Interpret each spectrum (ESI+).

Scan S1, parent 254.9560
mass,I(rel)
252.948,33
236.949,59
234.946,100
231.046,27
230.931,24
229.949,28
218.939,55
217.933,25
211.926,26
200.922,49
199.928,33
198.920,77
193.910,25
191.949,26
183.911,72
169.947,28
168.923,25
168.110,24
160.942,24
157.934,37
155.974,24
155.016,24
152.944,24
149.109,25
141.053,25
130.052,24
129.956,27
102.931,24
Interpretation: Likely inorganic or metal-containing ion. Confidence 0.65. tR 1.9 min.

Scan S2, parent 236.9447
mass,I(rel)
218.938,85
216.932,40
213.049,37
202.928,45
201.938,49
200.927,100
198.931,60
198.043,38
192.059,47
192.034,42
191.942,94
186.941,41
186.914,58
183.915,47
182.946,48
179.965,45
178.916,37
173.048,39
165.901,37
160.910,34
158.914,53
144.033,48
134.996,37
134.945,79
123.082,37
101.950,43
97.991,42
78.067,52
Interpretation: Likely inorganic or metal-containing ion. Confidence 0.65. tR 2.0 min.

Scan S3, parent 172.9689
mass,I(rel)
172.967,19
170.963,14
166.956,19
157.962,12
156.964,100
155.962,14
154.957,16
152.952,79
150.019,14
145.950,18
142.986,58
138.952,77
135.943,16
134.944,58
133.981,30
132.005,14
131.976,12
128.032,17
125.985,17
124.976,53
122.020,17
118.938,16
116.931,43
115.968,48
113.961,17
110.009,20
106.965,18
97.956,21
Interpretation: Likely inorganic or metal-containing ion. Confidence 0.80. tR 2.2 min.

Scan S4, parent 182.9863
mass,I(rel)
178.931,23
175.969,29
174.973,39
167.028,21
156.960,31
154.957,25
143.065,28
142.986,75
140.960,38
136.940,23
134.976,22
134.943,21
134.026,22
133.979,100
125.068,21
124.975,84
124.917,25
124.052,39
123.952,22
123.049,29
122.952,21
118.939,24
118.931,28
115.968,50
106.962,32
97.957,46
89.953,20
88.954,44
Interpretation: Likely inorganic or metal-containing ion. Confidence 0.65. tR 2.0 min.

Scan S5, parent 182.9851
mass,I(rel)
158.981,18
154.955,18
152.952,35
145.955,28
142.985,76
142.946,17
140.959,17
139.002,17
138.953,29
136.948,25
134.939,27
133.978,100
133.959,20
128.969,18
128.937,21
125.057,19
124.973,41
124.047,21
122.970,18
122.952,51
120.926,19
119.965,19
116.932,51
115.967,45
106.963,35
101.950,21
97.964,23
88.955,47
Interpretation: Likely inorganic or metal-containing ion. Confidence 0.65. tR 1.9 min.

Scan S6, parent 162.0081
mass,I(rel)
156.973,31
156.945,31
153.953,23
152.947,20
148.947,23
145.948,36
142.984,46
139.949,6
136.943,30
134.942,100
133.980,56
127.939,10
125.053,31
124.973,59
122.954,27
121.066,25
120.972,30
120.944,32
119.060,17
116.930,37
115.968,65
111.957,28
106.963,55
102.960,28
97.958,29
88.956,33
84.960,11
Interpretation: Likely inorganic or metal-containing ion. Confidence 0.65. tR 2.0 min.

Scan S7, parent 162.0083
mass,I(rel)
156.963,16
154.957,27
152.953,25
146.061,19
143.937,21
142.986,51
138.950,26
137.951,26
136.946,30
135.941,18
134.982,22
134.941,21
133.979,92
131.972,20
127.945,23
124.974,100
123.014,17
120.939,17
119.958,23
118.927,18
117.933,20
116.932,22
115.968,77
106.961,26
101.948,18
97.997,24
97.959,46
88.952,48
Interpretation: Likely inorganic or metal-containing ion. Confidence 0.80. tR 2.1 min.

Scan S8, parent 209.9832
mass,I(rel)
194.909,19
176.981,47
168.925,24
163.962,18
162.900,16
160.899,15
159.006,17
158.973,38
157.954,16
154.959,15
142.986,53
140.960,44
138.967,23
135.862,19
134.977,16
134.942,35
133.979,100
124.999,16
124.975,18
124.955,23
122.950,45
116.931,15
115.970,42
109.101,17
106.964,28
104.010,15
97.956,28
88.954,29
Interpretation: Likely inorganic or metal-containing ion. Confidence 0.65. tR 2.1 min.

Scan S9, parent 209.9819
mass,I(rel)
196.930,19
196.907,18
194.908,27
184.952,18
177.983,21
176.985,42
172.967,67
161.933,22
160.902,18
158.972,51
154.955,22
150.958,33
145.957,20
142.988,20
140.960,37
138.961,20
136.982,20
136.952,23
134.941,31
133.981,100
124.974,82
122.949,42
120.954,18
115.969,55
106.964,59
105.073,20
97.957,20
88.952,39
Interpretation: Likely inorganic or metal-containing ion. Confidence 0.65. tR 2.2 min.

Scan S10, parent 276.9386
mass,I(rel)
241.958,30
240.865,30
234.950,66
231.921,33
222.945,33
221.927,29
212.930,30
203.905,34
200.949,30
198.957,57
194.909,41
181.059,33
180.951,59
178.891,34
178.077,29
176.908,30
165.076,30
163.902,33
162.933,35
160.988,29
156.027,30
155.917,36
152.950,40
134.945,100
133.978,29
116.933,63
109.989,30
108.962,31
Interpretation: Likely inorganic or metal-containing ion. Confidence 0.65. tR 2.1 min.

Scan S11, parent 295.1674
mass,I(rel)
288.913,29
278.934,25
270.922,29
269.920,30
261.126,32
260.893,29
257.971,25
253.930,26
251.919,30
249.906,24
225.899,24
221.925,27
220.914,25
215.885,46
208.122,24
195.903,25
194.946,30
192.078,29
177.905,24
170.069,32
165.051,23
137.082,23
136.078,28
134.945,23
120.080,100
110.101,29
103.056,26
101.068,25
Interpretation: Best ion formula, uncertain: C15H23N2O4+. This spectrum alone may not be enough to confirm it. Much of the strong signal is not assigned to this ion. tR 1.9 min.

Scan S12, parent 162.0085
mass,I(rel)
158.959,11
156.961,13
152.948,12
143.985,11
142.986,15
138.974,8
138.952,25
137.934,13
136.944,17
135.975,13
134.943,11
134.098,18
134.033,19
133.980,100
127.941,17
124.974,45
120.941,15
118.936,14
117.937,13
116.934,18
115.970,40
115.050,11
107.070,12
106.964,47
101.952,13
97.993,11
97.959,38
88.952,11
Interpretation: Likely inorganic or metal-containing ion. Confidence 0.80. tR 1.9 min.

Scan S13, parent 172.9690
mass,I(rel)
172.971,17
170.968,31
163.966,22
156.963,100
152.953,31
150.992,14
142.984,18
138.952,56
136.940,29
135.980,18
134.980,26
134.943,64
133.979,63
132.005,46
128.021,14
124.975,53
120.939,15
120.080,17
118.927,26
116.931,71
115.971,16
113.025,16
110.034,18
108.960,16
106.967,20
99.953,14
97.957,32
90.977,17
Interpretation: Likely inorganic or metal-containing ion. Confidence 0.65. tR 2.2 min.

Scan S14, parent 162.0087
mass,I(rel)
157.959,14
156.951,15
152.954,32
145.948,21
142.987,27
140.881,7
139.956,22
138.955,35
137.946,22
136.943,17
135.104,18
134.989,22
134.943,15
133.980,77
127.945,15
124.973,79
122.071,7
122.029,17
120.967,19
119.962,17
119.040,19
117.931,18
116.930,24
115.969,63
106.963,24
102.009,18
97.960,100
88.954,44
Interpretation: Likely inorganic or metal-containing ion. Confidence 0.80. tR 1.9 min.

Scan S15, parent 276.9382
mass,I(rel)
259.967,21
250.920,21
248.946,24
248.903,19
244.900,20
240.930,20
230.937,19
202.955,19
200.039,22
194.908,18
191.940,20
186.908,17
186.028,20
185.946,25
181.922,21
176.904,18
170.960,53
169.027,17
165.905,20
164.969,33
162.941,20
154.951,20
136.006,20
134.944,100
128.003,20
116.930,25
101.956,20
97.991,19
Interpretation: Likely inorganic or metal-containing ion. Confidence 0.65. tR 2.1 min.

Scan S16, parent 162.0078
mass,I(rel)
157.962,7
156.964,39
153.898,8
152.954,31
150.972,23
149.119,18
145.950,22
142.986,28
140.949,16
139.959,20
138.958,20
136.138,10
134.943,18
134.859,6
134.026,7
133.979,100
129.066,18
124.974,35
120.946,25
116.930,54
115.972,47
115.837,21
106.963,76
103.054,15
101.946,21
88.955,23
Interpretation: Likely inorganic or metal-containing ion. Confidence 0.65. tR 1.9 min.

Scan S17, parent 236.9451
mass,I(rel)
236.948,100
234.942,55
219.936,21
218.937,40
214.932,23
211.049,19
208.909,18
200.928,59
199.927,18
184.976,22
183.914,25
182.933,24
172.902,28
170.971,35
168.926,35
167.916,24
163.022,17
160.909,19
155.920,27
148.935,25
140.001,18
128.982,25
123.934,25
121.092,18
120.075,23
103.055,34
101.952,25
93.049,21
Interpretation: Likely inorganic or metal-containing ion. Confidence 0.65. tR 2.2 min.

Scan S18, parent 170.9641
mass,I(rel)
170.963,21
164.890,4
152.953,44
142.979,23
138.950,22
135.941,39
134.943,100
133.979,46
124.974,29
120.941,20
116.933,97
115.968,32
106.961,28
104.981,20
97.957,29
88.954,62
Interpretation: Likely inorganic or metal-containing ion. Confidence 0.80. tR 2.3 min.

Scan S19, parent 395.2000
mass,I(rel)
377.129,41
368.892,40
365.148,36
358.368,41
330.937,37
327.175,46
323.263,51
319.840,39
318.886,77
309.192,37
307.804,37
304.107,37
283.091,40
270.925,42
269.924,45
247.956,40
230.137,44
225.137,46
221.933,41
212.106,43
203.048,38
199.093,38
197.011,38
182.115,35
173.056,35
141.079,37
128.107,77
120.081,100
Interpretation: Best ion formula, uncertain: C23H27N2O4+. Much of the strong signal is not assigned to this ion. tR 2.2 min.

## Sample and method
Organism or sample type: Homo sapiens
Mass spectrometer: maXis
Preparation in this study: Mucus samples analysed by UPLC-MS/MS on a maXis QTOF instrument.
Material: lung mucus (sputum)
Title: CF sinusitis samples
MassIVE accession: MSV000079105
